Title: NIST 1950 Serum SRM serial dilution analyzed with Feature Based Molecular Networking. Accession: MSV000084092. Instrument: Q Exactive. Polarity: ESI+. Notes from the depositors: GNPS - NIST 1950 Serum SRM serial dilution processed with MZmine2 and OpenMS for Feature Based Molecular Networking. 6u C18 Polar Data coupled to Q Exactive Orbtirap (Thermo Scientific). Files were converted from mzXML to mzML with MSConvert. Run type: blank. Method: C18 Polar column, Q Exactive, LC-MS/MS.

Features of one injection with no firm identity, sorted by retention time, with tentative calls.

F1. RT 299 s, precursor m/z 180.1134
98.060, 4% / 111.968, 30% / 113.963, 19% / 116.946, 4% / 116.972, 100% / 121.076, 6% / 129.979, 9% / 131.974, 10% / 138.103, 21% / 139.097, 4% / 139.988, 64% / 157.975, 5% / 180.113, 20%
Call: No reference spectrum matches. No confident formula. Precursor loses C2H2O to 138.103.

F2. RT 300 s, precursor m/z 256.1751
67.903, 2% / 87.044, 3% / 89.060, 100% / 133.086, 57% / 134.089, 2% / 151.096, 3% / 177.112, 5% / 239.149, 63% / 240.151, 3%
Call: [M+NH4]+ of C10H22O6; best candidate, uncertain: pentaethylene glycol, OCCOCCOCCOCCOCCO. Class: Organooxygen compounds. (p = 0.61).
Chance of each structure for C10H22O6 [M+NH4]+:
- pentaethylene glycol, OCCOCCOCCOCCOCCO (61%)
- other (39%)
Peaks:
- 89.060: C4H9O2+ (loss of C6H17NO4)
- 133.086: C6H13O3+ (loss of C4H13NO3)
- 177.112: C8H17O4+ (loss of C2H9NO2)
- 239.149: C10H23O6+ (loss of NH3)

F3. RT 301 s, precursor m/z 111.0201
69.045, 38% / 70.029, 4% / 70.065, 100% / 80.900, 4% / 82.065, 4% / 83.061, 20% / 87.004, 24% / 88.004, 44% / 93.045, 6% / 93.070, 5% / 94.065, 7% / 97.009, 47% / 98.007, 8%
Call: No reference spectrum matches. No confident formula.

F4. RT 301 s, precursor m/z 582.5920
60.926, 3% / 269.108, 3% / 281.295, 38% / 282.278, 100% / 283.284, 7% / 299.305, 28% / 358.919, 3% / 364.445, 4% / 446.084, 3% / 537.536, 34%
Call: [M+NH4]+ of C36H72N2O2; a weak lead is N-[2-(hexadecanoylamino)ethyl]octadecanamide, CCCCCCCCCCCCCCCCCC(=O)NCCNC(=O)CCCCCCCCCCCCCCC or something close to it. (p = 0.64).
Chance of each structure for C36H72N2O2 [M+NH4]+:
- N-[2-(hexadecanoylamino)ethyl]octadecanamide, CCCCCCCCCCCCCCCCCC(=O)NCCNC(=O)CCCCCCCCCCCCCCC (64%)
- other (36%)
Peaks:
- 281.295: C18H37N2+
- 282.278: C18H36NO+
- 299.305: C18H39N2O+
- 537.536: C34H69N2O2+ (loss of C2H7N)

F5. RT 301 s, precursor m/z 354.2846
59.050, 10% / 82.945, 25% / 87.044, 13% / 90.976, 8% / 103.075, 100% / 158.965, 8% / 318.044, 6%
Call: [M+NH4]+ of C17H36O6; best candidate, uncertain: CCCCOCCOCCOCOCCOCCOCCCC. (p = 0.60).
Chance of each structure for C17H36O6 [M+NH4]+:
- CCCCOCCOCCOCOCCOCCOCCCC (60%)
- other (40%)
Peaks:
- 59.050: C3H7O+
- 87.044: C4H7O2+
- 103.075: C5H11O2+

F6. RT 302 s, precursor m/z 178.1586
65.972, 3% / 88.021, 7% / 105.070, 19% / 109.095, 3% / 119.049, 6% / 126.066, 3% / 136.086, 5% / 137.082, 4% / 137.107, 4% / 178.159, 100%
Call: Tentative composition C12H20N+.

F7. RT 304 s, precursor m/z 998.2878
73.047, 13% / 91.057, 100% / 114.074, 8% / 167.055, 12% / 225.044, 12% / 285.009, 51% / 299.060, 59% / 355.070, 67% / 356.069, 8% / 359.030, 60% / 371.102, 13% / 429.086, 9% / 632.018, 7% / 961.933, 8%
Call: Reads as siloxane background ion. (p = 0.95)

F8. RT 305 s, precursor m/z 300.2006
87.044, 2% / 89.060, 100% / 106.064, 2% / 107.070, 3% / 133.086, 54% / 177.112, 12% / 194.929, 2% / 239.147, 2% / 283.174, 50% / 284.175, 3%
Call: [M+NH4]+ of C12H26O7; best candidate, uncertain: Hexaethylene glycol, OCCOCCOCCOCCOCCOCCO. Class: Organooxygen compounds. (p = 0.60).
Chance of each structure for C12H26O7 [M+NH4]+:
- Hexaethylene glycol, OCCOCCOCCOCCOCCOCCO (60%)
- other (40%)
Peaks:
- 89.060: C4H9O2+
- 133.086: C6H13O3+ (loss of C6H17NO4)
- 283.174: C12H27O7+ (loss of NH3)

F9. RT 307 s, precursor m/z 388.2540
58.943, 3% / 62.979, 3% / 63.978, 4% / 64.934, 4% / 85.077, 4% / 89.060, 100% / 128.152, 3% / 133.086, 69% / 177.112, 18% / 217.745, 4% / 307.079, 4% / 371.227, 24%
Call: [M+NH4]+ of C16H34O9; best candidate, uncertain: Octaethylene glycol, OCCOCCOCCOCCOCCOCCOCCOCCO. Class: Organooxygen compounds. (p = 0.62).
Chance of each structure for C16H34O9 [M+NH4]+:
- Octaethylene glycol, OCCOCCOCCOCCOCCOCCOCCOCCO (62%)
- other (38%)
Peaks:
- 89.060: C4H9O2+
- 133.086: C6H13O3+
- 177.112: C8H17O4+
- 371.227: C16H35O9+ (loss of NH3)

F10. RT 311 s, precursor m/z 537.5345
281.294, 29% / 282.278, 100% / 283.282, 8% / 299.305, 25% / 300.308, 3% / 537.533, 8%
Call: [M+H]+ of C34H68N2O2; a weak lead is N-[2-(hexadecanoylamino)ethyl]hexadecanamide, CCCCCCCCCCCCCCCC(=O)NCCNC(=O)CCCCCCCCCCCCCCC or something close to it. Class: Fatty Acyls. (p = 0.68).
Chance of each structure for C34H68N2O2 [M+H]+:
- N-[2-(hexadecanoylamino)ethyl]hexadecanamide, CCCCCCCCCCCCCCCC(=O)NCCNC(=O)CCCCCCCCCCCCCCC (68%)
- other (32%)
Peaks:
- 281.294: C18H37N2+
- 282.278: C18H36NO+
- 299.305: C18H39N2O+
- 537.533: precursor

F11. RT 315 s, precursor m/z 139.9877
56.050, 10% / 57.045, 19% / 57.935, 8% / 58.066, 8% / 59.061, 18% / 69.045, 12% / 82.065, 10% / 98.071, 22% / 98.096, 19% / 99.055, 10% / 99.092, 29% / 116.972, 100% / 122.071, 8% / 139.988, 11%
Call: Probably not a sample metabolite as such: nickel adduct ion, NiC4H6N2+. (p = 0.60)

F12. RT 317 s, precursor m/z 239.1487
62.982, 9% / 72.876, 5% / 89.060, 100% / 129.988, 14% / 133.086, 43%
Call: [M+H]+ of C10H22O6; best candidate, uncertain: pentaethylene glycol, OCCOCCOCCOCCOCCO. Class: Organooxygen compounds. (p = 0.65).
Chance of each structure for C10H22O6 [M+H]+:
- pentaethylene glycol, OCCOCCOCCOCCOCCO (65%)
- other (35%)
Peaks:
- 89.060: C4H9O2+ (loss of C6H14O4)
- 133.086: C6H13O3+ (loss of C4H10O3)

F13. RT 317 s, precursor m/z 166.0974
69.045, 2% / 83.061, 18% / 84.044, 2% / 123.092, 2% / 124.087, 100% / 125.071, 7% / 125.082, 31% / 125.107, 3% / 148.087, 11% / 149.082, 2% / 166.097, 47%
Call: C8H12N3O+; most likely C8H11N3O as [M+H]+. No structure assigned. (p = 0.89).
Chance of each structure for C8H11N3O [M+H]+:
- N-(2,5-dimethylpyrimidin-4-yl)acetamide, CC(=O)Nc1nc(C)ncc1C (in silico) (9%)
- CC(=O)Nc1cnc(C)nc1C (in silico) (4%)
- CC(=O)Nc1nc(C)cnc1C (in silico) (4%)
- other (83%)
Peaks:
- 83.061: C4H7N2+ (loss of C4H5NO)
- 124.087: C6H10N3+ (loss of C2H2O)
- 125.071: C6H9N2O+ (loss of C2H3N)
- 148.087: C8H10N3+ (loss of H2O)
- 166.097: precursor

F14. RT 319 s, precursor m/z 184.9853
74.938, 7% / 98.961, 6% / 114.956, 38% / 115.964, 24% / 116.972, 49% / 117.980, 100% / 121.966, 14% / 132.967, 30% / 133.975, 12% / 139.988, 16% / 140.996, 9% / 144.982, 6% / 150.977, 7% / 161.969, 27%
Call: Reads as inorganic or metal-containing ion. (p = 0.80)

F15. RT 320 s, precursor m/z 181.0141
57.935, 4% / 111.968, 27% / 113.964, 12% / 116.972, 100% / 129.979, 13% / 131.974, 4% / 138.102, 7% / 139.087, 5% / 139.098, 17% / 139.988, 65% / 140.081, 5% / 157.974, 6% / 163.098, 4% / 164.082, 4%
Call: Reads as inorganic or metal-containing ion. (p = 0.80)

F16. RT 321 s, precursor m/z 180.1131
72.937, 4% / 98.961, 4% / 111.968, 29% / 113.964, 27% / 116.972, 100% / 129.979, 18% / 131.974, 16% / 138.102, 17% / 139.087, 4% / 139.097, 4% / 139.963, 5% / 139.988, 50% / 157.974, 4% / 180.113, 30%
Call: Tentative composition C9H14N3O+. The call may need more than this one scan. Much of the strong signal is not assigned to this ion.

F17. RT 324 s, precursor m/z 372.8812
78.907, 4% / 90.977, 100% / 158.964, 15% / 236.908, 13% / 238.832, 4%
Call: Reads as inorganic or metal-containing ion. (p = 0.80)

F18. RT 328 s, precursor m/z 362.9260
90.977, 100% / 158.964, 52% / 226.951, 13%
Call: Probably not a sample metabolite as such: salt cluster ion, C5H5O10Na6+. (p = 0.94)

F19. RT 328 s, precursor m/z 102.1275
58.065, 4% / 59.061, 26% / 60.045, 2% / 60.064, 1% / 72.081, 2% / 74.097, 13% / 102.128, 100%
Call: C6H16N+; most likely C6H15N as [M+H]+. No structure assigned.

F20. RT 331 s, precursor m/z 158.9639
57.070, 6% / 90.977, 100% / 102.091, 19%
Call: Reads as inorganic or metal-containing ion. (p = 0.80)

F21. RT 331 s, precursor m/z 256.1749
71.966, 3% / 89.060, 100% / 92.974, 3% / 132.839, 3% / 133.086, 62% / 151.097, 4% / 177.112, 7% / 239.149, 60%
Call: [M+NH4]+ of C10H22O6; best candidate, uncertain: pentaethylene glycol, OCCOCCOCCOCCOCCO. Class: Organooxygen compounds. (p = 0.61).
Chance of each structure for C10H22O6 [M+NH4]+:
- pentaethylene glycol, OCCOCCOCCOCCOCCO (61%)
- other (39%)
Peaks:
- 89.060: C4H9O2+ (loss of C6H17NO4)
- 133.086: C6H13O3+ (loss of C4H13NO3)
- 177.112: C8H17O4+ (loss of C2H9NO2)
- 239.149: C10H23O6+ (loss of NH3)

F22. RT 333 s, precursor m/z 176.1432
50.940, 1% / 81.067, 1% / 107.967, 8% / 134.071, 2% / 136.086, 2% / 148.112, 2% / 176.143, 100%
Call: Tentative composition C12H18N+. The call may need more than this one scan.

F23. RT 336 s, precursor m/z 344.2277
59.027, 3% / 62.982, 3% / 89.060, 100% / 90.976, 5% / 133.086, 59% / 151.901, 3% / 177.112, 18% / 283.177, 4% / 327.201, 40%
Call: [M+NH4]+ of C14H30O8; best candidate, uncertain: heptaethylene glycol, OCCOCCOCCOCCOCCOCCOCCO. Class: Organooxygen compounds. (p = 0.62).
Chance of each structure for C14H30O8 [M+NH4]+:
- heptaethylene glycol, OCCOCCOCCOCCOCCOCCOCCO (62%)
- other (38%)
Peaks:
- 89.060: C4H9O2+
- 133.086: C6H13O3+
- 177.112: C8H17O4+ (loss of C6H17NO4)
- 327.201: C14H31O8+ (loss of NH3)

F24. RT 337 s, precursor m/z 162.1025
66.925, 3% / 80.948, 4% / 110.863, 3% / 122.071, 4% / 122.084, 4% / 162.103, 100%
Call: C9H12N3+; most likely C9H11N3 as [M+H]+. No structure assigned.

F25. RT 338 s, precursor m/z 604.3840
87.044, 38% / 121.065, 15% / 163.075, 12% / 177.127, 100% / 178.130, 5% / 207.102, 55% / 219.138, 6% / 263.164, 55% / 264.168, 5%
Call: [M+NH4]+ of C34H50O8; best candidate, uncertain: Cc1cc(CCC(=O)OCCOCCOCCOC(=O)CCc2cc(C)c(O)c(C(C)(C)C)c2)cc(C(C)(C)C)c1O. Class: Benzene and substituted derivatives. (p = 0.65).
Chance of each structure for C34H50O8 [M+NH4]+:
- Cc1cc(CCC(=O)OCCOCCOCCOC(=O)CCc2cc(C)c(O)c(C(C)(C)C)c2)cc(C(C)(C)C)c1O (65%)
- other (35%)
Peaks:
- 87.044: C4H7O2+
- 121.065: C8H9O+
- 163.075: C10H11O2+
- 177.127: C12H17O+
- 207.102: C12H15O3+
- 219.138: C14H19O2+
- 263.164: C16H23O3+

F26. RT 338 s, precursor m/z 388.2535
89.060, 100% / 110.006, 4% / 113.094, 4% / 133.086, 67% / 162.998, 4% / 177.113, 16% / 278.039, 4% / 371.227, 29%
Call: [M+NH4]+ of C16H34O9; best candidate, uncertain: Octaethylene glycol, OCCOCCOCCOCCOCCOCCOCCOCCO. Class: Organooxygen compounds. (p = 0.63).
Chance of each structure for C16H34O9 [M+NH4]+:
- Octaethylene glycol, OCCOCCOCCOCCOCCOCCOCCOCCO (63%)
- other (37%)
Peaks:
- 89.060: C4H9O2+
- 133.086: C6H13O3+
- 177.113: C8H17O4+
- 371.227: C16H35O9+ (loss of NH3)

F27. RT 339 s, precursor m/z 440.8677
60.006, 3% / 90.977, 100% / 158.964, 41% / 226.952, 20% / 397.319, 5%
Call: Reads as inorganic or metal-containing ion. (p = 0.80)

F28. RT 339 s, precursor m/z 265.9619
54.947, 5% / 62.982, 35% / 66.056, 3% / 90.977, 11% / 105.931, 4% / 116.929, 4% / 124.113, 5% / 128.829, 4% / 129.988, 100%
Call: Reads as inorganic or metal-containing ion. (p = 0.80)

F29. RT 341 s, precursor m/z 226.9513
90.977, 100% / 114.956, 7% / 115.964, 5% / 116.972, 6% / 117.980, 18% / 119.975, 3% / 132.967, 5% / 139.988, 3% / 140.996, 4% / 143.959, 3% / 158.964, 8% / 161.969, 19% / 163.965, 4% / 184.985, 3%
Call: Reads as inorganic or metal-containing ion. (p = 0.80)
